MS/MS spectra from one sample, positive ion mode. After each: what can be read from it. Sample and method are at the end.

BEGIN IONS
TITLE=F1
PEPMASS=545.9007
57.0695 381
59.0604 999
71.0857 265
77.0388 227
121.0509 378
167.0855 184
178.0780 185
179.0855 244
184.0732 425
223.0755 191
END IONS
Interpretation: Fragments with one fitting formula: 121.0509 C5H5N4+, 77.0388 C6H5+, 71.0857 C5H11+, 59.0604 C2H7N2+, 57.0695 C4H9+. RT 17.1 min.

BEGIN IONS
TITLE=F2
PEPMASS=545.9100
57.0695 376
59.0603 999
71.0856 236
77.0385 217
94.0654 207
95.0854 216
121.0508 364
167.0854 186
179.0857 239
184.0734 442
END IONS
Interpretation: Fragments with one fitting formula: 121.0508 C5H5N4+, 95.0854 C7H11+, 94.0654 C6H8N+, 77.0385 C6H5+, 71.0856 C5H11+, 59.0603 C2H7N2+, 57.0695 C4H9+. RT 17.1 min.

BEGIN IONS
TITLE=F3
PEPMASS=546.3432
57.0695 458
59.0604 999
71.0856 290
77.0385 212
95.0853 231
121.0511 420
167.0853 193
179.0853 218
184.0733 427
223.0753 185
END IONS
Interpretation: Fragments with one fitting formula: 121.0511 C5H5N4+, 95.0853 C7H11+, 77.0385 C6H5+, 71.0856 C5H11+, 59.0604 C2H7N2+, 57.0695 C4H9+. RT 17.1 min.

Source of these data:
Species named by the depositors: Water
Study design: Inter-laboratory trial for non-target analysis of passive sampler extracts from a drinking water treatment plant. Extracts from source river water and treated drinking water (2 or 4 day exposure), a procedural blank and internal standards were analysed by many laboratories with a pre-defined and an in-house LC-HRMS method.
Material: river water passive sampler extract
Method: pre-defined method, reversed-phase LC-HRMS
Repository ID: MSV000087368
